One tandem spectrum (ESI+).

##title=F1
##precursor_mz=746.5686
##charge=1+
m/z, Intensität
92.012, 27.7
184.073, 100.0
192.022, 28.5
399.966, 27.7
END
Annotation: Probably PC 33:1, C41H80NO8P, as [M+H]+. Estimated probability 0.81. Eluted at 26.7 min. Collision energy 30.
Annotated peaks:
  m/z 184.073 C5H15NO4P+

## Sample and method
Organism or sample type: Mus musculus
Instrument: Thermo Q Exactive Orbitrap
Preparation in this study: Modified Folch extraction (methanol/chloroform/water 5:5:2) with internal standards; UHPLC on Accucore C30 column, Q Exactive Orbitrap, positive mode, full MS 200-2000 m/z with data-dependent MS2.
This injection: time: 96 h; material: differentiated adipocytes (cultured cells); genotype: wild type; strain: 3T3-L1; treatment: odd-chain fatty acid mix (FA 15:0, FA 17:0); dose: 100 uM
Data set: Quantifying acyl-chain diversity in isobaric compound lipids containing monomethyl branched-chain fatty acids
